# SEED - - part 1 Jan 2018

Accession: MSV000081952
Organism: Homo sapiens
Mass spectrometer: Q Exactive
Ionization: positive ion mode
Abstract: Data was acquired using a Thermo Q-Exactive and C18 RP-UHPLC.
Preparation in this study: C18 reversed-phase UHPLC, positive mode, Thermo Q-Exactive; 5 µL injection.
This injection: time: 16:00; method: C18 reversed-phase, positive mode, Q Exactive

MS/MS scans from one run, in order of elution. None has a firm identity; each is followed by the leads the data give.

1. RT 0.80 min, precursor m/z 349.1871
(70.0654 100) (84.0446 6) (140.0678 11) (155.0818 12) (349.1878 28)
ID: C17H25N4O4+; most likely C17H24N4O4 as [M+H]+. No structure assigned. A better scan would help confirm this. Confidence 0.85.
Fragment ions: m/z 70.0654 C4H8N+ | m/z 84.0446 C4H6NO+ | m/z 155.0818 C7H11N2O2+ (C10H14N2O2 lost) | m/z 349.1878 C17H25N4O4+ (precursor)
Ranked candidates: 0.11 O=C1NCC(=O)N2CCCC2C(=O)N2CCCC2C(=O)N2CCCC12 as [M+H]+ (in silico) | 0.03 O=C(O)C1CCCN1C(=O)CNC(=O)C1CCCN1C(=O)C1CCCN1 as [M+H-H2O]+ (in silico) | 0.86 something else

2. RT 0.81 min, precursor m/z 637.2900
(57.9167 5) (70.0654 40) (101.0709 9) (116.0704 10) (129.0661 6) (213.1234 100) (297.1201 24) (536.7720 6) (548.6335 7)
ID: Fragments with one fitting formula: 129.0661 C5H9N2O2+, 116.0704 C5H10NO2+, 101.0709 C4H9N2O+, 70.0654 C4H8N+. Often a marker: 70.0654 (proline immonium); isomers are possible. Formula candidates: C38H41N2O7+ (score 0.14, explains 80%). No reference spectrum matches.

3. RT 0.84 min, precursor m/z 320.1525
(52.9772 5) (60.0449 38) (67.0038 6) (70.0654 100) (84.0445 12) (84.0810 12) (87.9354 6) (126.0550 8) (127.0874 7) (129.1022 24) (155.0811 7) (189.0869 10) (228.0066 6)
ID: Fragments with one fitting formula: 129.1022 C6H13N2O+, 126.0550 C6H8NO2+, 84.0810 C5H10N+, 84.0445 C4H6NO+, 70.0654 C4H8N+, 60.0449 C2H6NO+. Often a marker: 70.0654 (proline immonium); isomers are possible. No confident formula. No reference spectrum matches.

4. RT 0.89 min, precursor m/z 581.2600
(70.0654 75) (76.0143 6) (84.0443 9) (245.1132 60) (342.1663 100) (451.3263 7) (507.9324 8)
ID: Fragments with one fitting formula: 84.0443 C4H6NO+, 70.0654 C4H8N+. Often a marker: 70.0654 (proline immonium); isomers are possible. Formula candidates: C30H37N4O8+ (score 0.09, explains 85%). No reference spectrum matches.

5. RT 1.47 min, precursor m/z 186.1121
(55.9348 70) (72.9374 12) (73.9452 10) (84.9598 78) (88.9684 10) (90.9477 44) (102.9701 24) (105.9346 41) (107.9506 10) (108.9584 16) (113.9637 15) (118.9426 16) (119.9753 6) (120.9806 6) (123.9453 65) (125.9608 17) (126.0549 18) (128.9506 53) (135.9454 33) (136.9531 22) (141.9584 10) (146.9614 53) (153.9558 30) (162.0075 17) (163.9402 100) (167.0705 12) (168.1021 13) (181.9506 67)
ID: Reads as inorganic or metal-containing ion. Confidence 0.80.

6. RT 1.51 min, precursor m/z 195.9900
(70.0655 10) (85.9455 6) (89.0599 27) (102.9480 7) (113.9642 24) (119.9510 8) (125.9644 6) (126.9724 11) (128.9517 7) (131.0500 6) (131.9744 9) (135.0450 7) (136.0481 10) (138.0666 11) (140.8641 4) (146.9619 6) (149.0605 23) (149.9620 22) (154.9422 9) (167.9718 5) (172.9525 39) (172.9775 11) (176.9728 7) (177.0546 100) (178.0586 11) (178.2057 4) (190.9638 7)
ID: No confident formula. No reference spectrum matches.

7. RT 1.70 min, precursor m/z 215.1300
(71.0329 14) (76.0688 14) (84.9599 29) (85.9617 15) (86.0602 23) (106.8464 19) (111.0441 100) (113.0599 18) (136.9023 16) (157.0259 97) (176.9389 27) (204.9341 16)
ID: No confident formula. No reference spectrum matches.

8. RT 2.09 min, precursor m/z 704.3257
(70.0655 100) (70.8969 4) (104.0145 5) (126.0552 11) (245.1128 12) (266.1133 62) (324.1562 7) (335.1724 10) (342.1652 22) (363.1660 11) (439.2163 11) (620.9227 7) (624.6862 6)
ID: Fragments with one fitting formula: 126.0552 C6H8NO2+, 70.0655 C4H8N+. Often a marker: 70.0655 (proline immonium); isomers are possible. No confident formula. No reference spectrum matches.

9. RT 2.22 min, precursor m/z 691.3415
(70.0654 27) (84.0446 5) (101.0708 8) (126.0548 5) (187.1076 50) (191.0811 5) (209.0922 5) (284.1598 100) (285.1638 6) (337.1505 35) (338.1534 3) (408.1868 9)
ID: Fragments with one fitting formula: 101.0708 C4H9N2O+, 84.0446 C4H6NO+, 70.0654 C4H8N+. Often a marker: 70.0654 (proline immonium); isomers are possible. No confident formula. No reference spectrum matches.

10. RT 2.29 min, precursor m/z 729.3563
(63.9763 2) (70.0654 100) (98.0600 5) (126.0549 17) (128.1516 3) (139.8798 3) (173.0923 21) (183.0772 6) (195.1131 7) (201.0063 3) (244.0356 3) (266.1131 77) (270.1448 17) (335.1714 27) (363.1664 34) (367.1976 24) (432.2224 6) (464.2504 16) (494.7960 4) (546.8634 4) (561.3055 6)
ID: Fragments with one fitting formula: 173.0923 C7H13N2O3+, 126.0549 C6H8NO2+, 98.0600 C5H8NO+, 70.0654 C4H8N+. Often a marker: 70.0654 (proline immonium); isomers are possible. No confident formula. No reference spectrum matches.

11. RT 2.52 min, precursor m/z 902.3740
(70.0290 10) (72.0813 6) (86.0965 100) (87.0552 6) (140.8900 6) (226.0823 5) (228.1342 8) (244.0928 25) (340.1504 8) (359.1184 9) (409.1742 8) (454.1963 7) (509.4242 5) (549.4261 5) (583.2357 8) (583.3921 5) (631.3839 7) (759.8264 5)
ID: Fragments with one fitting formula: 87.0552 C3H7N2O+, 86.0965 C5H12N+, 72.0813 C4H10N+, 70.0290 C3H4NO+. Often a marker: 86.0965 (leucine or isoleucine immonium); isomers are possible. No confident formula. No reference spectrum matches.

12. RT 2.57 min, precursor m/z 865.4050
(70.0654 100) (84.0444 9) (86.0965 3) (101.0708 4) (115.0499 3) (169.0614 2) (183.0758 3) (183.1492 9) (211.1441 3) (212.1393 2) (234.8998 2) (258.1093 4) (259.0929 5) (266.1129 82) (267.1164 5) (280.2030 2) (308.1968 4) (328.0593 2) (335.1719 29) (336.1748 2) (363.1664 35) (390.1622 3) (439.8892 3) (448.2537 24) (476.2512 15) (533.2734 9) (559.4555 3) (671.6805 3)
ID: Fragments with one fitting formula: 84.0444 C4H6NO+, 70.0654 C4H8N+. Often a marker: 70.0654 (proline immonium); isomers are possible. No confident formula. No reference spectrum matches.

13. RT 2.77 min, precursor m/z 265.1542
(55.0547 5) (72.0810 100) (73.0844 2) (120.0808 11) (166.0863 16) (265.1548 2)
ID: [M+H]+ of C14H20N2O3; probably Valylphenylalanine, CC(C)C(N)C(=O)NC(Cc1ccccc1)C(=O)O or a near isomer. Likely class: Carboxylic acids and derivatives. Confidence 0.77.
Fragment ions: m/z 55.0547 C4H7+ | m/z 72.0810 C4H10N+ (C10H11NO3 lost) | m/z 120.0808 C8H10N+ (C6H11NO3 lost) | m/z 166.0863 C9H12NO2+ (C5H9NO lost) | m/z 265.1548 C14H21N2O3+ (precursor)
Ranked candidates for C14H20N2O3 [M+H]+: 0.77 Valylphenylalanine, CC(C)C(N)C(=O)NC(Cc1ccccc1)C(=O)O | 0.23 something else

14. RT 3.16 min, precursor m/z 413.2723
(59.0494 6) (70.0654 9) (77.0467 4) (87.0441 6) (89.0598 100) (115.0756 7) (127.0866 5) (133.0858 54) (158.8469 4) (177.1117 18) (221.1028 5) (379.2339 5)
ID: Ion formula probably C19H41O9+. This ion alone may not settle the call. Confidence 0.55.
Fragment ions: m/z 59.0494 C3H7O+ | m/z 87.0441 C4H7O2+ | m/z 89.0598 C4H9O2+ | m/z 115.0756 C6H11O2+ | m/z 133.0858 C6H13O3+ | m/z 177.1117 C8H17O4+ | m/z 221.1028 C9H17O6+ (C10H24O3 lost) | m/z 379.2339 C18H35O8+ (CH6O lost)

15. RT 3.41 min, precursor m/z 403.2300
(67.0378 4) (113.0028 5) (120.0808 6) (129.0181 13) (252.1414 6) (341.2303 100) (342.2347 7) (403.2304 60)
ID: Ion formula probably C18H36NaO8+. Confidence 0.52.
Fragment ions: m/z 129.0181 C5H5O4+ | m/z 341.2303 C17H34NaO5+ (CH2O3 lost) | m/z 403.2304 C18H36NaO8+ (precursor)
Ranked candidates for C18H36O8 [M+Na]+: 0.11 Linusic acid, CCC(O)C(O)CC(O)C(O)CC(O)C(O)CCCCCCCC(=O)O | 0.89 something else

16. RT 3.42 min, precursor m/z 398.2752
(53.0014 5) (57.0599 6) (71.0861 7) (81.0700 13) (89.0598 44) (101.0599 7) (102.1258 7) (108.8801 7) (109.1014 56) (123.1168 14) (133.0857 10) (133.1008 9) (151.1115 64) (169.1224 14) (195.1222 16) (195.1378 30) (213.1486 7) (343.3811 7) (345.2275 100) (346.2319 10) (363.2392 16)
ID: C18H40NO8+; most likely C18H36O8 as [M+NH4]+. No structure assigned. A better scan would help confirm this. Confidence 0.81.
Fragment ions: m/z 53.0014 C3HO+ | m/z 71.0861 C5H11+ | m/z 81.0700 C6H9+ | m/z 89.0598 C4H9O2+ | m/z 101.0599 C5H9O2+ | m/z 109.1014 C8H13+ | m/z 123.1168 C9H15+ | m/z 133.0857 C6H13O3+ | m/z 133.1008 C10H13+ | m/z 151.1115 C10H15O+ | m/z 169.1224 C10H17O2+ | m/z 195.1222 C8H19O5+ | m/z 195.1378 C12H19O2+ | m/z 213.1486 C12H21O3+ (C6H19NO5 lost) | m/z 345.2275 C18H33O6+ (2 H2O + NH3 lost) | m/z 363.2392 C18H35O7+ (H2O + NH3 lost)

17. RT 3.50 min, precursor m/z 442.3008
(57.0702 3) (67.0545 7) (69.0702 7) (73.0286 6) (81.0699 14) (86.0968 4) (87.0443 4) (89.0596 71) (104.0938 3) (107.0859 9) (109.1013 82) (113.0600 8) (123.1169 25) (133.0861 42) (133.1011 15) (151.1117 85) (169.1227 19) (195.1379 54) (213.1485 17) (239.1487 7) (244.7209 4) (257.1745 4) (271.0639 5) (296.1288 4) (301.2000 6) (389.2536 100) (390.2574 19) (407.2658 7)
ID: Ion formula probably C20H44NO9+. Confidence 0.51.
Fragment ions: m/z 67.0545 C5H7+ | m/z 69.0702 C5H9+ | m/z 73.0286 C3H5O2+ | m/z 81.0699 C6H9+ | m/z 89.0596 C4H9O2+ | m/z 107.0859 C8H11+ | m/z 109.1013 C8H13+ | m/z 113.0600 C6H9O2+ | m/z 123.1169 C9H15+ | m/z 133.0861 C6H13O3+ | m/z 133.1011 C10H13+ | m/z 151.1117 C10H15O+ | m/z 169.1227 C10H17O2+ | m/z 195.1379 C12H19O2+ | m/z 213.1485 C12H21O3+ | m/z 239.1487 C10H23O6+ | m/z 389.2536 C20H37O7+ (2 H2O + NH3 lost)

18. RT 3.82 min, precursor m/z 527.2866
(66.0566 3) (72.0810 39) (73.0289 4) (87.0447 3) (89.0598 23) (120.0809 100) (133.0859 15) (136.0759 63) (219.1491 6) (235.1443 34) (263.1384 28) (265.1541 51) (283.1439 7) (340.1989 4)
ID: [M+H]+ of C28H38N4O6; a weak lead is Val-Phe-Val-Tyr, CC(C)C(N)C(=O)NC(Cc1ccccc1)C(=O)NC(C(=O)NC(Cc1ccc(O)cc1)C(=O)O)C(C)C or something close to it. Confidence 0.52.
Fragment ions: m/z 72.0810 C4H10N+ | m/z 73.0289 C3H5O2+ | m/z 120.0809 C8H10N+ | m/z 136.0759 C8H10NO+ | m/z 219.1491 C13H19N2O+ | m/z 235.1443 C13H19N2O2+ | m/z 263.1384 C14H19N2O3+ | m/z 265.1541 C14H21N2O3+ | m/z 283.1439 C17H19N2O2+
Ranked candidates for C28H38N4O6 [M+H]+: 0.30 Bilaid B, CC(C)C(NC(=O)C(N)Cc1ccccc1)C(=O)NC(C(=O)NC(Cc1ccc(O)cc1)C(=O)O)C(C)C | 0.10 Val-Phe-Val-Tyr, CC(C)C(N)C(=O)NC(Cc1ccccc1)C(=O)NC(C(=O)NC(Cc1ccc(O)cc1)C(=O)O)C(C)C | 0.60 something else

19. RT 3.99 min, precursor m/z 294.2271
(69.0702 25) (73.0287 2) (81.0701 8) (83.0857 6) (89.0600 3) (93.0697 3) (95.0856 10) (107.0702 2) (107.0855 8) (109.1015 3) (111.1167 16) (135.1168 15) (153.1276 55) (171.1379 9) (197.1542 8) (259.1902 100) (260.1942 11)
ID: Ion formula probably C14H32NO5+. This ion alone may not settle the call. Confidence 0.76.
Fragment ions: m/z 69.0702 C5H9+ | m/z 81.0701 C6H9+ | m/z 83.0857 C6H11+ | m/z 95.0856 C7H11+ (C7H21NO5 lost) | m/z 107.0855 C8H11+ (C6H21NO5 lost) | m/z 111.1167 C8H15+ (C6H17NO5 lost) | m/z 135.1168 C10H15+ (C4H17NO5 lost) | m/z 153.1276 C10H17O+ (C4H15NO4 lost) | m/z 197.1542 C12H21O2+ (C2H11NO3 lost) | m/z 259.1902 C14H27O4+ (H2O + NH3 lost)
